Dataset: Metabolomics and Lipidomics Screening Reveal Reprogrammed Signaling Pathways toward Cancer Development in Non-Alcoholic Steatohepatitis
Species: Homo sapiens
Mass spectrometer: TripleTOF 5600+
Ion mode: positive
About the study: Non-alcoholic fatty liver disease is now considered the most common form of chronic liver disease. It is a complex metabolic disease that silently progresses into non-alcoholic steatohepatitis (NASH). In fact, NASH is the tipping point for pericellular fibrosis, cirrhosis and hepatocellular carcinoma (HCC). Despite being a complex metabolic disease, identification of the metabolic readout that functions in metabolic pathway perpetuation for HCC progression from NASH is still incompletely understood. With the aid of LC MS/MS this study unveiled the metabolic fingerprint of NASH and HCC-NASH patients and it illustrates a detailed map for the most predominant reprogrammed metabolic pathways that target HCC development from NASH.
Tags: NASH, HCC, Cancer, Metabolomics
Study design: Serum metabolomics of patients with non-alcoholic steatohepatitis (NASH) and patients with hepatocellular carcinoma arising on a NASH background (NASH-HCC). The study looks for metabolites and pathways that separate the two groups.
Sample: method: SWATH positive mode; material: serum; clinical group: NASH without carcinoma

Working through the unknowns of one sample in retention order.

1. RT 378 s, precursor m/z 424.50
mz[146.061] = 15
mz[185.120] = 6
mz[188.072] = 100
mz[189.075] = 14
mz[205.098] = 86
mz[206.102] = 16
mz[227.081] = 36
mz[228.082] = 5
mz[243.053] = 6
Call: Reads as siloxane background ion. A better scan would help confirm this. Confidence 0.93.

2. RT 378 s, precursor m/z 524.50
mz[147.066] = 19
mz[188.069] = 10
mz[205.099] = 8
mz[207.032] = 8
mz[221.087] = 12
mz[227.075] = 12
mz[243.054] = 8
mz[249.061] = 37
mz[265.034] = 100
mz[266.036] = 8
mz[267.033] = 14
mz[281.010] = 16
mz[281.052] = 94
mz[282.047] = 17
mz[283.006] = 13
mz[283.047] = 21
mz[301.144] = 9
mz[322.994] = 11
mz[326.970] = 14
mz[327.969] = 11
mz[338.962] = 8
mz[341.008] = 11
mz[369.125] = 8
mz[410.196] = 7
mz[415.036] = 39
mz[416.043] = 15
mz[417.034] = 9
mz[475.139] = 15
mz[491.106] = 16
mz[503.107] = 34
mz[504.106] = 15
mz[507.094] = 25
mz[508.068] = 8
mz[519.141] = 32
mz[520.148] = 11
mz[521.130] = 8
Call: Reads as siloxane background ion. A better scan would help confirm this. Confidence 0.93.

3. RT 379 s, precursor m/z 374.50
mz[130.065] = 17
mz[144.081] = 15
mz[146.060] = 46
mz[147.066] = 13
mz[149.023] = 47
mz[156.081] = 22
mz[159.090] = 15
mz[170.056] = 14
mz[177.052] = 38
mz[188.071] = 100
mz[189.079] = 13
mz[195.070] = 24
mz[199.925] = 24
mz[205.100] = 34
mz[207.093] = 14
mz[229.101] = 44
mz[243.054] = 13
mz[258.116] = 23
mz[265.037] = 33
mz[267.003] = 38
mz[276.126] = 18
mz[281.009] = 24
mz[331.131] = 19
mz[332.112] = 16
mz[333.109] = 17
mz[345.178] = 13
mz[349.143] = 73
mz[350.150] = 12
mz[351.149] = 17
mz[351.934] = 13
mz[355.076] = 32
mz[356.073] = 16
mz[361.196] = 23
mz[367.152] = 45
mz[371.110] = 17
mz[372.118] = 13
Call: Reads as siloxane background ion. A better scan would help confirm this. Confidence 0.93.

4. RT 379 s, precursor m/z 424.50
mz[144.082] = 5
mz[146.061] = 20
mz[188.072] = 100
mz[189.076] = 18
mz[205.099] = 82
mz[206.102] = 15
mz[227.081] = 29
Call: Reads as siloxane background ion. A better scan would help confirm this. Confidence 0.93.

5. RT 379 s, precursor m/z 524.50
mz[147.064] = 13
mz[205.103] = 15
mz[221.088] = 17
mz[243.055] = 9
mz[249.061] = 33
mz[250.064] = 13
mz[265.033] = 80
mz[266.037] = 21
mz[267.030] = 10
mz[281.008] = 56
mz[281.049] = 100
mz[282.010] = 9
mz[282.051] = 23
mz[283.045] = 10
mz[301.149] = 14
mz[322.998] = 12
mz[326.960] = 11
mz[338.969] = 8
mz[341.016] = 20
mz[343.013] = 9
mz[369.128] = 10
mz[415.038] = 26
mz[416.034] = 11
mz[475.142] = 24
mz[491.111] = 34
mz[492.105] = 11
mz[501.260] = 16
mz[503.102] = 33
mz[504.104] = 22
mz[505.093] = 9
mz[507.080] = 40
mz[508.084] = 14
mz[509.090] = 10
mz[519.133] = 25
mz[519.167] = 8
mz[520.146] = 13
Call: Reads as siloxane background ion. A better scan would help confirm this. Confidence 0.93.

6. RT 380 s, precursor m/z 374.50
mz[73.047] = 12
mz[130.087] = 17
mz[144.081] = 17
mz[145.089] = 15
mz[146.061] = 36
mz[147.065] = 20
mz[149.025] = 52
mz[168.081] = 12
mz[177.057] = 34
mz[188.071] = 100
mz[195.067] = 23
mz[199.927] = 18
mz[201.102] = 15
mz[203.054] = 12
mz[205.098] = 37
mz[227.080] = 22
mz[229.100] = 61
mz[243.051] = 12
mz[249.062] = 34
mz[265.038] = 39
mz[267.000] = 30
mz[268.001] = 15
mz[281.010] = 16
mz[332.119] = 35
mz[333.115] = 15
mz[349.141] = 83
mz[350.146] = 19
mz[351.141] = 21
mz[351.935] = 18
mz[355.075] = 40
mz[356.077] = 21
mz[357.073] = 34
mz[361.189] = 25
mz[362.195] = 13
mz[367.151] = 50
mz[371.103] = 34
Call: Reads as siloxane background ion. A better scan would help confirm this. Confidence 0.93.

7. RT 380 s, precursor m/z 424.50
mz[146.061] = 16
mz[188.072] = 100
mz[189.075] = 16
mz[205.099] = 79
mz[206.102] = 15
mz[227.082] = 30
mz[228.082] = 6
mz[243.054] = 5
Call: Reads as siloxane background ion. A better scan would help confirm this. Confidence 0.93.

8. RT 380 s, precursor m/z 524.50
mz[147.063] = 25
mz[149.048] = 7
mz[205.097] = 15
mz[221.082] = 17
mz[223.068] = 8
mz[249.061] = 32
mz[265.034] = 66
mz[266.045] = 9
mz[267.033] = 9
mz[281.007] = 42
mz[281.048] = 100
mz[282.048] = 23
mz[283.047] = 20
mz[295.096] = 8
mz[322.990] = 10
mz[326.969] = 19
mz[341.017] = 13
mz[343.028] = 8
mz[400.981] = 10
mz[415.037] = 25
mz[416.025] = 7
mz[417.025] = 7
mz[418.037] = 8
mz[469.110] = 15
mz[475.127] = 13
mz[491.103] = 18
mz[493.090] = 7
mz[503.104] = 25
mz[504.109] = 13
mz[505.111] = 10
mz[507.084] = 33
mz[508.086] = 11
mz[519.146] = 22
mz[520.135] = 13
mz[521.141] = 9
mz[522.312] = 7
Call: Reads as siloxane background ion. A better scan would help confirm this. Confidence 0.93.

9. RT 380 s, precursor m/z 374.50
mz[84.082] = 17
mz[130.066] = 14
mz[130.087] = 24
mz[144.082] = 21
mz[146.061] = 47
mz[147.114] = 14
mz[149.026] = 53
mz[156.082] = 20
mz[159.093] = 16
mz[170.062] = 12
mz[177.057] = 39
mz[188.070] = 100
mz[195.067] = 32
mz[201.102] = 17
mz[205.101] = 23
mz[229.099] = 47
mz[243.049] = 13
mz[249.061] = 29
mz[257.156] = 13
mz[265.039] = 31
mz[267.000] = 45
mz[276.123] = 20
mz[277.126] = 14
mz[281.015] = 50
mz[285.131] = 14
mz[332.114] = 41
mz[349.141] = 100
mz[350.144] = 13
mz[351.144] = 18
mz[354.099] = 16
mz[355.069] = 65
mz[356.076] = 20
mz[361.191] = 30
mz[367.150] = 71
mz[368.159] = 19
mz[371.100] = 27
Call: Reads as siloxane background ion. A better scan would help confirm this. Confidence 0.93.

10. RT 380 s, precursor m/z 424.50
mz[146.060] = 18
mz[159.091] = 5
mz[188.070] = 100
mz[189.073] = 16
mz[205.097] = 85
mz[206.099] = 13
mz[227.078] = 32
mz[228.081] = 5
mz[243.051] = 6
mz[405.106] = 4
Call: Reads as siloxane background ion. A better scan would help confirm this. Confidence 0.93.

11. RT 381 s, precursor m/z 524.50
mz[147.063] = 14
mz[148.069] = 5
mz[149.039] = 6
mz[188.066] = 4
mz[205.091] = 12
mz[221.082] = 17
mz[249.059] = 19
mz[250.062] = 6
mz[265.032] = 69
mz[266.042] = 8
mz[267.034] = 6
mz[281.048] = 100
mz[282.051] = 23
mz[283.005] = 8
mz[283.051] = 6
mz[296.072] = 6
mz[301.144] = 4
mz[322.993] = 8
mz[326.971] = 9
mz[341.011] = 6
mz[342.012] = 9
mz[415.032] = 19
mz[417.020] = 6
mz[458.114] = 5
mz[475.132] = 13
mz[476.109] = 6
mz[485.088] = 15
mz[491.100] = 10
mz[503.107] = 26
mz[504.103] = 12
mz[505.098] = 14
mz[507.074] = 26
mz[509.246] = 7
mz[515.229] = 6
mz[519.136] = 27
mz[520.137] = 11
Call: Reads as siloxane background ion. A better scan would help confirm this. Confidence 0.93.

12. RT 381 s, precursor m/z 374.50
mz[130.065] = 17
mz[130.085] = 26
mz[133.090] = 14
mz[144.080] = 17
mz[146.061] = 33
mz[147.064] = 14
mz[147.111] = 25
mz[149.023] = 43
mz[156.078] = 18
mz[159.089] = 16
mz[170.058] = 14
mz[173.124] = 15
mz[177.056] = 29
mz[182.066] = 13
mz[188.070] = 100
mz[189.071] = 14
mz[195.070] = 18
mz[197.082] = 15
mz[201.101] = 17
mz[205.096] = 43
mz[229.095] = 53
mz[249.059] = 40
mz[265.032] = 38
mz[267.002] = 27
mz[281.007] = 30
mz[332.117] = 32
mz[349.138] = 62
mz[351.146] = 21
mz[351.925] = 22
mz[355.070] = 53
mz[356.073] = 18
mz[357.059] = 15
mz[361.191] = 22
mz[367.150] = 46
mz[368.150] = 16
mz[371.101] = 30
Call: Reads as siloxane background ion. A better scan would help confirm this. Confidence 0.93.

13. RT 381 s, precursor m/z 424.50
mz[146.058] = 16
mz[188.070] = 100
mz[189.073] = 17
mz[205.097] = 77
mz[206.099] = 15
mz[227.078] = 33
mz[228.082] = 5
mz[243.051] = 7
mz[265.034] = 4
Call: Reads as siloxane background ion. A better scan would help confirm this. Confidence 0.93.

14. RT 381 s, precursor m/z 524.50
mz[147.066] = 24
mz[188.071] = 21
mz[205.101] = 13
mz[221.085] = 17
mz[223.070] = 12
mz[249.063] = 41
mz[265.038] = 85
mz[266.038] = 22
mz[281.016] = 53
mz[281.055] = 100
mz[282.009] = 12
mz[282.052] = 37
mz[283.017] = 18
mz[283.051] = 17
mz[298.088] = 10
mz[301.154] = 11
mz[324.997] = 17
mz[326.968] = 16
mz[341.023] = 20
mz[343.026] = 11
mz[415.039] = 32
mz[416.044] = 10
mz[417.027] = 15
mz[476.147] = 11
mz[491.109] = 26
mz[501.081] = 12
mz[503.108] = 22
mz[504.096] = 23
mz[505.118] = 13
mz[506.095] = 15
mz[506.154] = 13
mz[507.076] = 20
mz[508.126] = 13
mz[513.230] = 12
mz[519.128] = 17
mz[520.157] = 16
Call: Reads as siloxane background ion. A better scan would help confirm this. Confidence 0.93.

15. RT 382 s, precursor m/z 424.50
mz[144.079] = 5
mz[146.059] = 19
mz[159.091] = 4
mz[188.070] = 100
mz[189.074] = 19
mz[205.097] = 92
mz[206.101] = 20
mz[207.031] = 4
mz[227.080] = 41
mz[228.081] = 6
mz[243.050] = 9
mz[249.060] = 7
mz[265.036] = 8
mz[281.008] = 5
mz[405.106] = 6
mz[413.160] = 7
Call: Reads as siloxane background ion. A better scan would help confirm this. Confidence 0.93.

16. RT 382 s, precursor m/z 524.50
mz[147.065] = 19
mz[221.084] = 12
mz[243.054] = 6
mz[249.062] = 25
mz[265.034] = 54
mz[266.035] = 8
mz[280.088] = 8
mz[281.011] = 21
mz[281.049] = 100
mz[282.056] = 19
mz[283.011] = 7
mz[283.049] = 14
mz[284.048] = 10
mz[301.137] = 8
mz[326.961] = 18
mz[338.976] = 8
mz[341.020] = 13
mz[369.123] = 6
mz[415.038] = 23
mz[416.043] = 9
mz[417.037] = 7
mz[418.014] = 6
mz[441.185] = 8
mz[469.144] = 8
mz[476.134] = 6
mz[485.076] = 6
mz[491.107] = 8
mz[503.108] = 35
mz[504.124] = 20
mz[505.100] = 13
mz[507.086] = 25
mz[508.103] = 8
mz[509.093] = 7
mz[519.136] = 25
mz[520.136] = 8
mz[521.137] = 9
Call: Reads as siloxane background ion. A better scan would help confirm this. Confidence 0.93.
